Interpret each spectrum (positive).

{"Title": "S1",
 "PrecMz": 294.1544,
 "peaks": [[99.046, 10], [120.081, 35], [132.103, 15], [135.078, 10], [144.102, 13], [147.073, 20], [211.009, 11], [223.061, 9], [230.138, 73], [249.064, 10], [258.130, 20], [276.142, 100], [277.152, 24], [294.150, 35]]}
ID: C12H24NO7+; most likely C12H23NO7 as [M+H]+. No structure assigned. Observed at 0.5 min.

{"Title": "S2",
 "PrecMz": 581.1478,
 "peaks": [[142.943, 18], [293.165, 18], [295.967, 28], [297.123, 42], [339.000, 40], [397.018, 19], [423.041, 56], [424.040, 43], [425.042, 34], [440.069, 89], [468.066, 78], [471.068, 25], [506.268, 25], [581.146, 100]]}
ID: Best ion formula, uncertain: C27H29N6O3S3+. A better scan would help confirm this. (p = 0.72). Observed at 4.7 min.
Ranked candidates for C27H28N6O3S3 [M+H]+: Bathiapeptide A2, CCC(C)C1NC(=O)C(Cc2ccccc2)NC(=O)c2csc(n2)-c2csc(n2)-c2csc(n2)C(C)NC1=O: 25% | none of these: 75%

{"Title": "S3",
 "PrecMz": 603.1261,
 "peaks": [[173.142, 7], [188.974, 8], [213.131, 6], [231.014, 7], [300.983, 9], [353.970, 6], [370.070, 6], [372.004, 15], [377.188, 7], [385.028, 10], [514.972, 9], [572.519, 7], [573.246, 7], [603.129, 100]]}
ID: Best ion formula, uncertain: C27H28N6NaO3S3+. This ion alone may not settle the call. (p = 0.62). Observed at 4.7 min.

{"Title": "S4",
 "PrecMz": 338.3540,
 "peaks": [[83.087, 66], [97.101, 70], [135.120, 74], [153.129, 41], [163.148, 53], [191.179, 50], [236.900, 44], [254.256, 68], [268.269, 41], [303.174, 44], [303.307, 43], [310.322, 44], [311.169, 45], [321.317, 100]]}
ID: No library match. No confident formula. Precursor loses C2H4 to 310.322. Fragments with one fitting formula: 97.101 C7H13+. Observed at 8.3 min.

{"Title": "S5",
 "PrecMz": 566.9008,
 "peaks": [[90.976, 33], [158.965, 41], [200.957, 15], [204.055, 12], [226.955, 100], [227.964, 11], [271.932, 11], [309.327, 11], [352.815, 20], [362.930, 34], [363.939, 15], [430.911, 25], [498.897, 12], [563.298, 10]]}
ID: Reads as inorganic or metal-containing ion. A better scan would help confirm this. (p = 0.64). Observed at 9.7 min.

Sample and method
Sample origin: Homo sapiens
Instrument: impact
Material: feces
Method: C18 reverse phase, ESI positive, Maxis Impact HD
Extract: ethanol-water (9:1)
Clinical group: healthy
Time: day 12
Dataset: Malawi Legume Study
Accession: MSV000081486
